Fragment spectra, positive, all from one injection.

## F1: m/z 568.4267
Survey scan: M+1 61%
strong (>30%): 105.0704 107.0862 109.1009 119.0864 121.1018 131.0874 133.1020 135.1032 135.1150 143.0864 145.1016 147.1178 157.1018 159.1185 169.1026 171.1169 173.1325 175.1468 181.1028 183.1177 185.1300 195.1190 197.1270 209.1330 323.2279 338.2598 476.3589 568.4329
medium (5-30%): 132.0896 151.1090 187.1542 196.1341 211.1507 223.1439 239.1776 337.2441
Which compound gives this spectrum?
Best ion formula, uncertain: C40H55O2+. The selected precursor is its M+1 isotope peak. (p = 0.72). Eluted at 206 s. Energy setting: 20.

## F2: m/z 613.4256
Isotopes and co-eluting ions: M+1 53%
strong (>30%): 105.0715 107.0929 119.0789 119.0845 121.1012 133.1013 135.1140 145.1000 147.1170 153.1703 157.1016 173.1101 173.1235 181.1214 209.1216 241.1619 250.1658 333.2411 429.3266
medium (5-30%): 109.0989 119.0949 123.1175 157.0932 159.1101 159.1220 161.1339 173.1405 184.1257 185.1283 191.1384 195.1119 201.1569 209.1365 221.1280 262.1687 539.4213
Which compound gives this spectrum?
Best ion formula, uncertain: C41H57O4+. A better scan would help confirm this. Much of the strong signal is not assigned to this ion. Eluted at 209 s. Energy setting: 20.

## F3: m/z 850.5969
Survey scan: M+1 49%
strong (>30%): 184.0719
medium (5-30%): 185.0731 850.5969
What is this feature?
Best ion formula, uncertain: C48H85NO9P+. Class: Glycerophospholipids. (p = 0.84). Eluted at 201 s. Energy setting: 20.
Fragment ions: 184.0719 C9H12O4+• | 850.5969 precursor

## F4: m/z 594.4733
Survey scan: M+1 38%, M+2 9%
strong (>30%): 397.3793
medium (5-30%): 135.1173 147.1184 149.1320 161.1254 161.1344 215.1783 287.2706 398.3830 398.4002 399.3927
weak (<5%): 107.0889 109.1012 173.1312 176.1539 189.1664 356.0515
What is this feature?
The ion is C35H64NO6+. A better scan would help confirm this. Eluted at 205 s. Energy setting: 20.

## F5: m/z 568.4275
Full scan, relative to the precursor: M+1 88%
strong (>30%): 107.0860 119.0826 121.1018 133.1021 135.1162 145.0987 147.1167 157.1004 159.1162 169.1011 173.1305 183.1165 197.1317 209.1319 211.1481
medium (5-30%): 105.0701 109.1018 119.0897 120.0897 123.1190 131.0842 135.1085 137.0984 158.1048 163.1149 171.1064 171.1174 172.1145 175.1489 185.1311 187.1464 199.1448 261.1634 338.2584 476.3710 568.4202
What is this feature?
Small ions: 171.1174 C13H15+, 169.1011 C13H13+, 147.1167 C11H15+, 133.1021 C10H13+, 109.1018 C8H13+, 107.0860 C8H11+, 105.0701 C8H9+. Eluted at 208 s. Energy setting: 20.

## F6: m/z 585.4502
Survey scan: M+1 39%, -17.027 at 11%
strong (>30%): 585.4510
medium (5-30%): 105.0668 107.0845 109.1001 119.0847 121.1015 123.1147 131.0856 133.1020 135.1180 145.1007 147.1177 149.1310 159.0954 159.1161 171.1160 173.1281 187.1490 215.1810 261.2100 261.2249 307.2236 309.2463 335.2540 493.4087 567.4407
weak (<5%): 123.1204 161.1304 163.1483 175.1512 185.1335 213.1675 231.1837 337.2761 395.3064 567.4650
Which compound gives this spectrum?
Best ion formula, uncertain: C37H61O5+. Eluted at 210 s. Energy setting: 20.
Fragment ions: 107.0845 C8H11+ | 109.1001 C8H13+ | 119.0847 C9H11+ | 131.0856 C10H11+ | 133.1020 C10H13+ | 135.1180 C10H15+ | 145.1007 C11H13+ | 147.1177 C11H15+ | 159.1161 C12H15+ | 163.1483 C12H19+ | 171.1160 C13H15+ | 185.1335 C14H17+ | 187.1490 C14H19+ | 215.1810 C16H23+ | 337.2761 C21H37O3+ | 567.4407 C37H59O4+ | 585.4510 precursor

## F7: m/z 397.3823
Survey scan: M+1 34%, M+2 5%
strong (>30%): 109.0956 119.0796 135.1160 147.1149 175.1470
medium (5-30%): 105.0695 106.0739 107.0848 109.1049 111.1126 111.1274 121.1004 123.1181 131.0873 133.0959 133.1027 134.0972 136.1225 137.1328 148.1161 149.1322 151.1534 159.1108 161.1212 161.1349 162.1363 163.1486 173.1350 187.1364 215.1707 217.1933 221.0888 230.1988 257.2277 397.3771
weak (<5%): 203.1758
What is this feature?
Best ion formula, uncertain: C29H49+. A better scan would help confirm this. Much of the strong signal is not assigned to this ion. Eluted at 204 s. Energy setting: 20.

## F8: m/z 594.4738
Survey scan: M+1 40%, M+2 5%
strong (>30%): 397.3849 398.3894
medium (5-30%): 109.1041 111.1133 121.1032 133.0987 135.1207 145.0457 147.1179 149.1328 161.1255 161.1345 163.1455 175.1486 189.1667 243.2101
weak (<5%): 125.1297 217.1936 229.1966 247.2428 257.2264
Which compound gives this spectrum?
[M+NH4]+ of C35H60O6; probably Daucosterol, CCC(CCC(C)C1CCC2C3CC=C4CC(OC5OC(CO)C(O)C(O)C5O)CCC4(C)C3CCC12C)C(C)C or a near isomer. (p = 0.72). Eluted at 203 s. Energy setting: 20.
Fragment ions: 147.1179 C11H15+ | 149.1328 C11H17+ | 175.1486 C13H19+ | 229.1966 C17H25+ | 243.2101 C18H27+ | 397.3849 C29H49+
Possible structures for C35H60O6 [M+NH4]+ (probability): Daucosterol, CCC(CCC(C)C1CCC2C3CC=C4CC(OC5OC(CO)C(O)C(O)C5O)CCC4(C)C3CCC12C)C(C)C (0.33) | CCC(CCC(C)C1CCC2(C)C3CC=C4CC(OC5OC(CO)C(O)C(O)C5O)CCC4C3CCC12C)C(C)C (0.06) | CCC(CCC(C)C1CCC2C3CC=C4C(OC5OC(CO)C(O)C(O)C5O)CCCC4(C)C3CCC12C)C(C)C (0.03) | something else (0.58)

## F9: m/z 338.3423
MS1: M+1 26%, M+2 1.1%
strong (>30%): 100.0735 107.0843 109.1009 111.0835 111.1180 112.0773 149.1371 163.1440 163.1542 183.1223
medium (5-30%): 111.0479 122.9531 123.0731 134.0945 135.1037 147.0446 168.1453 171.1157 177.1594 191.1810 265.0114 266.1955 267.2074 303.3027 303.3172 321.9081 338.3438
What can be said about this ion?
The ion is C22H44NO+. A better scan would help confirm this. Much of the strong signal is not assigned to this ion. Eluted at 204 s. Energy setting: 20.

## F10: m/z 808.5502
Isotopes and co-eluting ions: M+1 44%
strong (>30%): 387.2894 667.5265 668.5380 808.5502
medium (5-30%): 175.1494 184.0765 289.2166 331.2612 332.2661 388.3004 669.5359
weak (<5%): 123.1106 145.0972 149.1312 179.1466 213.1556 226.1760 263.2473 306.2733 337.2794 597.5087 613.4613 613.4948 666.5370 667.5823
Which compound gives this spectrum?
Best ion formula, uncertain: C45H79NO9P+. (p = 0.83). Eluted at 202 s. Energy setting: 20.
Fragment ions: 175.1494 C13H19+ | 184.0765 C12H10NO+ | 289.2166 C19H29O2+ | 331.2612 C22H35O2+ | 387.2894 C25H39O3+ | 597.5087 C36H69O6+ | 668.5380 C39H75NO5P+ | 669.5359 C43H74O3P+ | 808.5502 precursor

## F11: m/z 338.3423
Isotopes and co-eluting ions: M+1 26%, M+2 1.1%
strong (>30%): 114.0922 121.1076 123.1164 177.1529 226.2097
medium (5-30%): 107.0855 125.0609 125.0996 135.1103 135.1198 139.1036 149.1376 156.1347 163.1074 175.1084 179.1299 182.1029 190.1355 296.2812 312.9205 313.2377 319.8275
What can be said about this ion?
Best ion formula, uncertain: C22H44NO+. A better scan would help confirm this. Much of the strong signal is not assigned to this ion. Eluted at 203 s. Energy setting: 20.

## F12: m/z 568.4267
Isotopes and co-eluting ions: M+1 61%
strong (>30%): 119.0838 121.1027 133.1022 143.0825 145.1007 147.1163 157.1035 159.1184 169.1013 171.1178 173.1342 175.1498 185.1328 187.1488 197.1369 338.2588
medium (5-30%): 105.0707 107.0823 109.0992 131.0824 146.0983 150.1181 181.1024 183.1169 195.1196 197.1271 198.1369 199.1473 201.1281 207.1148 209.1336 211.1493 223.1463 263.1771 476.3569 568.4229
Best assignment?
Best ion formula, uncertain: C40H55O2+. The selected precursor is its M+1 isotope peak. Eluted at 205 s. Energy setting: 20.

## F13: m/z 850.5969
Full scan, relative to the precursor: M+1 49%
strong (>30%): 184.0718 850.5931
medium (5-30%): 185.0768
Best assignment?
Best ion formula, uncertain: C48H85NO9P+. A better scan would help confirm this. (p = 0.82). Eluted at 202 s. Energy setting: 20.
Fragment ions: 184.0718 C9H12O4+• | 850.5931 precursor

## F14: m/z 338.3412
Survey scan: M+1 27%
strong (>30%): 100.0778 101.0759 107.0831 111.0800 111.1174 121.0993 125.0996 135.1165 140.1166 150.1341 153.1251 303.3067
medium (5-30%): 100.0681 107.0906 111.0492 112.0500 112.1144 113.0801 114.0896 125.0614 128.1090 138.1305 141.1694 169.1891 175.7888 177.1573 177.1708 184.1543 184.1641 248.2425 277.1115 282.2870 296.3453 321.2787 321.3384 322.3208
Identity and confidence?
The ion is C22H44NO+. Much of the strong signal is not assigned to this ion. Eluted at 201 s. Energy setting: 20.

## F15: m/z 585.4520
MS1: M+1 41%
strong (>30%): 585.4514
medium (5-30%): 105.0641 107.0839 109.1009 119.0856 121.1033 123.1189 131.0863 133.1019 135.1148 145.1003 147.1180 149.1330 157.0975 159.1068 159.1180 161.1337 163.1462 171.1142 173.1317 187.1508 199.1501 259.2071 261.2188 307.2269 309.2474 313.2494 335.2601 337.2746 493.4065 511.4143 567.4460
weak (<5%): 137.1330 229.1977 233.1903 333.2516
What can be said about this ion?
Best ion formula, uncertain: C37H61O5+. Eluted at 212 s. Energy setting: 20.
Fragment ions: 109.1009 C8H13+ | 119.0856 C9H11+ | 131.0863 C10H11+ | 133.1019 C10H13+ | 137.1330 C10H17+ | 145.1003 C11H13+ | 147.1180 C11H15+ | 149.1330 C11H17+ | 159.1180 C12H15+ | 161.1337 C12H17+ | 173.1317 C13H17+ | 233.1903 C16H25O+ | 259.2071 C18H27O+ | 307.2269 C19H31O3+ | 335.2601 C21H35O3+ | 337.2746 C21H37O3+ | 493.4065 C34H53O2+ | 511.4143 C34H55O3+ | 585.4514 precursor

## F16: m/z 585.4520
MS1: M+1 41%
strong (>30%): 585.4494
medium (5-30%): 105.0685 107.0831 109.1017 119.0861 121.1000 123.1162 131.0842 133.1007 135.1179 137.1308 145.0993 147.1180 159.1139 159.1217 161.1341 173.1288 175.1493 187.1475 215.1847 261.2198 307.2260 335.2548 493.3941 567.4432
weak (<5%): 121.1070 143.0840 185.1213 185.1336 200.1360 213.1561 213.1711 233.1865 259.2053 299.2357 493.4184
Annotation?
The ion is C37H61O5+. A better scan would help confirm this. Eluted at 213 s. Energy setting: 20.

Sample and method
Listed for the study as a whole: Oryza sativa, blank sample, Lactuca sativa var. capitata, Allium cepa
Mass spectrometer: Waters Xevo G2 Q-Tof
This injection: growth med: soil (promix and vermiculite); tissue: leaf, stem; organism: Valerianella locusta
Data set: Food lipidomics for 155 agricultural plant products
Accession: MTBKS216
